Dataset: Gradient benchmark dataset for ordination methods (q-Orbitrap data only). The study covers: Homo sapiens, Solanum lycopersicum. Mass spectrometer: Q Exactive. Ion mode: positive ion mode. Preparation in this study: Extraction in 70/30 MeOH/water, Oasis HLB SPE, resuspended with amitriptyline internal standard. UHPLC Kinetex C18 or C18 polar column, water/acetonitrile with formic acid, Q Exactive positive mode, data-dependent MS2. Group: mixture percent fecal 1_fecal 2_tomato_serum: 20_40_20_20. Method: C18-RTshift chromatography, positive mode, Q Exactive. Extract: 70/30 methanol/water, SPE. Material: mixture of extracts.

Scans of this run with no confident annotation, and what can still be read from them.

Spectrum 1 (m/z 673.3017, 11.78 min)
vs, > 60 %	673.2993 [C38H42N4NaO6+ precursor]
s, 25–60 %	308.2951
m, 5–25 %	309.2990 509.1975 527.2065 [C31H28N4NaO3+ (loss of C7H14O3)] 288.0234 [C10H7N3NaO6+] 95.0855 [C7H11+] 286.0255 81.0701 [C6H9+]
w, ≤ 5 %	98.0602 [C5H8NO+]
-> Likely formula C38H42N4O6 ([M+Na]+, ion C38H42N4NaO6+). Class: Tetrapyrroles and derivatives. This ion alone may not settle the call. Estimated probability 0.91.

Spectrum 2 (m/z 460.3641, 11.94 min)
vs, > 60 %	119.0857 [C9H11+]
m, 5–25 %	135.0805 [C9H11O+] 348.1819 95.0858 [C7H11+] 81.0701 [C6H9+] 235.0517 107.0857 [C8H11+] 109.1012 [C8H13+] 236.0560 292.1181
-> Tentative composition C25H50NO6+. Estimated probability 0.54.

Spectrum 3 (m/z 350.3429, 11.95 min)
vs, > 60 %	350.3423 [C23H44NO+ precursor]
s, 25–60 %	86.0967 [C5H12N+] 112.0758 [C6H10NO+]
w, ≤ 5 %	84.0812 [C5H10N+] 154.1225 [C9H16NO+ (loss of C14H28)] 168.1386 [C10H18NO+ (loss of C13H26)]
-> Tentatively the lipid FA 18:1 amide of piperidine (C23H43NO, [M+H]+). Estimated probability 0.61.

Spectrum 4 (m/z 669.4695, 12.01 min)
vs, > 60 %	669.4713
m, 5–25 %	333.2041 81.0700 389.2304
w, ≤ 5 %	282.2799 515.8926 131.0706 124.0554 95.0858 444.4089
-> By mass alone: 131.0706 C6H11O3+, 95.0858 C7H11+, 81.0700 C6H9+. Formula: undetermined. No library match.

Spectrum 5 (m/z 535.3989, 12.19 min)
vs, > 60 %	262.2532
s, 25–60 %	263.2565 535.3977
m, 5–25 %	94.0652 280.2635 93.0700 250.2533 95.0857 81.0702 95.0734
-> By mass alone: 95.0857 C7H11+, 94.0652 C6H8N+, 93.0700 C7H9+, 81.0702 C6H9+. Formula: undetermined. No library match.

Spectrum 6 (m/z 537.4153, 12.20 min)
vs, > 60 %	282.2792
s, 25–60 %	519.4044 [C32H55O5+ (loss of H2O)] 313.2743 [C19H37O3+] 93.0699 [C7H9+] 281.1749 [C16H25O4+] 79.0544 [C6H7+] 281.2950
m, 5–25 %	81.0701 [C6H9+] 91.0544 [C7H7+] 95.0854 [C7H11+]
-> Likely formula C32H56O6 ([M+H]+, ion C32H57O6+). Estimated probability 0.72.

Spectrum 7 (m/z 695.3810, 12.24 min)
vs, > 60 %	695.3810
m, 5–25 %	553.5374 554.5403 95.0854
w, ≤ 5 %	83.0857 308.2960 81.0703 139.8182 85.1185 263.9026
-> By mass alone: 95.0854 C7H11+, 83.0857 C6H11+, 81.0703 C6H9+. Formula: undetermined. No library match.

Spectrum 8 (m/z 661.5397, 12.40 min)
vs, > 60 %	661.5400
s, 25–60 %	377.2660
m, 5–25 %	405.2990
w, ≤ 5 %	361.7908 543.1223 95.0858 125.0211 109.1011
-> By mass alone: 109.1011 C8H13+, 95.0858 C7H11+. Ranked ion formulas (unconfirmed): C39H74NaO6+ 0.11. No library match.

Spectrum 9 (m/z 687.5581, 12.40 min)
vs, > 60 %	687.5548 [C43H75O6+ precursor]
s, 25–60 %	405.2989 [C25H41O4+]
m, 5–25 %	125.0211 81.0700 [C6H9+] 575.4984 93.0698 [C7H9+] 264.2713 95.0858 [C7H11+] 113.0593 [C6H9O2+]
w, ≤ 5 %	598.0963
-> Tentative composition C43H75O6+. Estimated probability 0.76.

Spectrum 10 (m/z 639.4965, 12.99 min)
vs, > 60 %	639.4955 [C39H68NaO5+ precursor]
m, 5–25 %	357.2797 [C24H37O2+] 81.0700 [C6H9+] 159.1170 [C12H15+] 121.1017 300.1804 105.0700 [C8H9+] 459.0149 109.1009 [C8H13+] 354.1965
-> Tentative composition C39H68NaO5+. This ion alone may not settle the call. Estimated probability 0.59.

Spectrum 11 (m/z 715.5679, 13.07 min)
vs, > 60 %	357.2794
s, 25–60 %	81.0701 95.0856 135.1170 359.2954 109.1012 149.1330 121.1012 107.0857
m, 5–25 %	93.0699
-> Ranked ion formulas (unconfirmed): C48H75O4+ 0.59. If right, neutral C48H74O4, [M+H]+. Assuming C48H75O4+: fragments: 359.2954 C24H39O2+, 357.2794 C24H37O2+, 149.1330 C11H17+, 109.1012 C8H13+, 107.0857 C8H11+, 95.0856 C7H11+, 93.0699 C7H9+, 81.0701 C6H9+. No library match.

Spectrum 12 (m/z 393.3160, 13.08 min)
vs, > 60 %	393.3155 [C28H41O+ precursor]
s, 25–60 %	268.1824 [C19H24O+•]
m, 5–25 %	253.1596 [C18H21O+ (loss of C10H20)] 109.1012 [C8H13+] 81.0701 [C6H9+] 83.0853 [C6H11+]
w, ≤ 5 %	267.1741 [C19H23O+ (loss of C9H18)] 269.1914 [C19H25O+ (loss of C9H16)] 224.1565 211.1470
-> Tentative composition C28H41O+. Estimated probability 0.78.

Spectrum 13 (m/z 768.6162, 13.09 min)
vs, > 60 %	357.2792 [C24H37O2+]
m, 5–25 %	359.2948 [C24H39O2+] 135.1169 95.0855 [C7H11+] 81.0701 [C6H9+] 149.1325 [C11H17+] 121.1013 109.1013 [C8H13+] 107.0856 [C8H11+] 715.5658 [C48H75O4+ (loss of 2 H2O + NH3)]
-> Tentatively CC(CCC(=O)O)C1CCC2C3CCC4CC(OC(=O)CCC(C)C5CCC6C7C(O)CC8CC(O)CCC8(C)C7CCC56C)CCC4(C)C3CCC12C or a related isomer (C48H78O6, [M+NH4]+). Class: Steroids and steroid derivatives. Estimated probability 0.52.
Candidates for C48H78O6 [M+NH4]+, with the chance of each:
  CC(CCC(=O)O)C1CCC2C3CCC4CC(OC(=O)CCC(C)C5CCC6C7C(O)CC8CC(O)CCC8(C)C7CCC56C)CCC4(C)C3CCC12C, p=0.06
  CC(CCC(=O)O)C1CCC2C3CCC4CC(OC(=O)CCC(C)C5CCC6C7CC(O)C8CC(O)CCC8(C)C7CCC56C)CCC4(C)C3CCC12C, p=0.05
  CC(CCC(=O)OC1CCC2(C)C(C1)CC(O)C1C2CCC2(C)C(C(C)CCC(=O)O)CCC12)C1CCC2C3C(O)CC4CCCCC4(C)C3CCC12C, p=0.04
  not listed, p=0.85

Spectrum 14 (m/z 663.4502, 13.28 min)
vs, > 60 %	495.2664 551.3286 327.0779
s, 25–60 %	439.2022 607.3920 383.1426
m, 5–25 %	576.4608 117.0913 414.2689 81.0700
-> By mass alone: 117.0913 C6H13O2+, 81.0700 C6H9+. Formula: undetermined. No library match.

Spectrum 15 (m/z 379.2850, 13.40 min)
vs, > 60 %	95.0493 [C6H7O+] 113.0598 [C6H9O2+]
s, 25–60 %	81.0701 [C6H9+] 121.1013 95.0856 [C7H11+] 93.0700 [C7H9+] 135.1169 81.0337 [C5H5O+] 219.2107 [C16H27+ (loss of C7H12O4)] 79.0545 [C6H7+]
-> Tentatively Persenone A, CCCCCC=CCC=CCCCCCC=CC(=O)CC(O)COC(C)=O or a related isomer (C23H38O4, [M+H]+). Estimated probability 0.51.
Candidates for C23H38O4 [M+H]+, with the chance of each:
  Persenone A, CCCCCC=CCC=CCCCCCC=CC(=O)CC(O)COC(C)=O, p=0.31
  not listed, p=0.69

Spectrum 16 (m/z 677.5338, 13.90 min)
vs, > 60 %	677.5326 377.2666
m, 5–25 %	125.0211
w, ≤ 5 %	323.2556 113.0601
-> Ranked ion formulas (unconfirmed): C39H74NaO7+ 0.13. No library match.

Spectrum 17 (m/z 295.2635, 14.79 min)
vs, > 60 %	113.0598 [C6H9O2+ (loss of C13H26)]
s, 25–60 %	95.0494 [C6H7O+]
m, 5–25 %	295.2641 [C19H35O2+ precursor] 87.0444 [C4H7O2+] 244.7502
w, ≤ 5 %	143.9038 189.0404 116.9124
-> Likely formula C19H34O2 ([M+H]+, ion C19H35O2+). Estimated probability 0.72.

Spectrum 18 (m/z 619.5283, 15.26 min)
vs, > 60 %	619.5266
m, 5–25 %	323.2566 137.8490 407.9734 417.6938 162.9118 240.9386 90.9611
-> Likely inorganic or metal-containing ion. Estimated probability 0.65.

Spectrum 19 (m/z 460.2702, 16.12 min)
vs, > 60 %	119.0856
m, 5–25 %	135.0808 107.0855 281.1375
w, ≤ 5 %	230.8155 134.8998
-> By mass alone: 135.0808 C9H11O+, 119.0856 C9H11+, 107.0855 C8H11+. Ranked ion formulas (unconfirmed): C26H38NO6+ 0.41. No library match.

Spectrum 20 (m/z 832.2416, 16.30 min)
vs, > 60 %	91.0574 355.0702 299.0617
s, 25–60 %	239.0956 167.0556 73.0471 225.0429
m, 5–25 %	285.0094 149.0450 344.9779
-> Likely siloxane background ion. Estimated probability 0.95.
